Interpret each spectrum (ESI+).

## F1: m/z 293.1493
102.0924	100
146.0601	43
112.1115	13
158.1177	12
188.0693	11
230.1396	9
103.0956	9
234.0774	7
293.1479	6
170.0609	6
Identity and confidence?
Best ion formula, uncertain: C15H21N2O4+. This ion alone may not settle the call. Elutes at 0.4 min.
Fragment ions: 102.0924 C5H12NO+ (loss of C10H9NO3); 112.1115 C7H14N+ (loss of C8H7NO4); 146.0601 C9H8NO+ (loss of C6H13NO3); 158.1177 C8H16NO2+ (loss of C7H5NO2); 293.1479 C15H21N2O4+ (precursor)

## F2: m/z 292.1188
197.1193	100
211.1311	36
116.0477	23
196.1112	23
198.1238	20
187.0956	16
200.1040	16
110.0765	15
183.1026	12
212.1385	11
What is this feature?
Ion C15H18NO5+, likely [M+H]+ of C15H17NO5; structure open. A better scan would help confirm this. Elutes at 3.7 min.
Fragment ions: 183.1026 C10H15O3+ (loss of C5H3NO2); 187.0956 C9H15O4+ (loss of C6H3NO); 196.1112 C14H14N+ (loss of CH4O5); 197.1193 C14H15N+•

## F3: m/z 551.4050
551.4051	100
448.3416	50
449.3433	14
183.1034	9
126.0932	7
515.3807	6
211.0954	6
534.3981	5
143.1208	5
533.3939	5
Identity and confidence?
Ion formula C31H55N2O6+; adduct and structure open. A better scan would help confirm this. Elutes at 4.0 min.
Possible structures for C31H54N2O6 [M+H]+ (probability): 0.11 Murecholamide, CC(=O)N(O)CCCCCNC(=O)CCC(C)C1CCC2C3C(O)CC4CC(O)CCC4(C)C3CC(O)C12C; 0.03 COC(=O)C(CCCCN)NC(=O)CCC(C)C1CCC2C3C(O)CC4CC(O)CCC4(C)C3CC(O)C12C (in silico); 0.86 not listed
Fragment ions: 183.1034 C13H13N+•; 448.3416 C27H46NO4+ (loss of C4H9NO2); 533.3939 C31H53N2O5+ (loss of H2O); 551.4051 C31H55N2O6+ (precursor)

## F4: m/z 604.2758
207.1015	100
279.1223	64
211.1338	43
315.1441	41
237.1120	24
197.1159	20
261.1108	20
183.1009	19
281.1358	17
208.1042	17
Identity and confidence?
Best ion formula, uncertain: C31H42NO11+. Elutes at 4.3 min.
Fragment ions: 183.1009 C10H15O3+; 207.1015 C12H15O3+; 211.1338 C12H19O3+; 237.1120 C13H17O4+; 279.1223 C15H19O5+; 315.1441 C15H23O7+

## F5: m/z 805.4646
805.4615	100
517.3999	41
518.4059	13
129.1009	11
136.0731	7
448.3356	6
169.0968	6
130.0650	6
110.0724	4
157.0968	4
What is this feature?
Fragments with one fitting formula: 130.0650 C9H8N+. Formula: undetermined. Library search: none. Elutes at 4.9 min.

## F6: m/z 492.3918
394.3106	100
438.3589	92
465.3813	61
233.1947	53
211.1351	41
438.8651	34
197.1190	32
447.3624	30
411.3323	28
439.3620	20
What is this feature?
Losses from the precursor: HCN to 465.3813. Formula: undetermined. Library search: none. Elutes at 5.0 min.

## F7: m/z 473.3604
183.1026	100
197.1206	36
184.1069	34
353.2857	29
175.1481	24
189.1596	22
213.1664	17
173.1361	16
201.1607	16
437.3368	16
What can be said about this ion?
Ion formula C30H49O4+; adduct and structure open. A better scan would help confirm this. Elutes at 5.4 min.

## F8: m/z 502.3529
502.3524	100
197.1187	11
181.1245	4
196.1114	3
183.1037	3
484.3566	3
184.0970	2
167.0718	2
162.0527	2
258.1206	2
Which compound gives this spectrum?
Best ion formula, uncertain: C30H48NO5+. Elutes at 6.7 min.

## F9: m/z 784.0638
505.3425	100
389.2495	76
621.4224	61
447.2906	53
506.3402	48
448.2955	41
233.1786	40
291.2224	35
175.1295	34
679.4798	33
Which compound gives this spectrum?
Formula: undetermined. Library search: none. Elutes at 9.2 min.

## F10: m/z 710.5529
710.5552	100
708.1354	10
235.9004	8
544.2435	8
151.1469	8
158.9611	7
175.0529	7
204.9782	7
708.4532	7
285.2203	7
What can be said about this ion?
Ion formula C39H77NNaO8+; adduct and structure open. This ion alone may not settle the call. Elutes at 9.6 min.

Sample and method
Sample origin: Mus musculus
Instrument: impact
Method: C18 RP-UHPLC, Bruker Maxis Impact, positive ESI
Material: caecum tissue
Extract: methanol-water (1:1)
Health: healthy
Data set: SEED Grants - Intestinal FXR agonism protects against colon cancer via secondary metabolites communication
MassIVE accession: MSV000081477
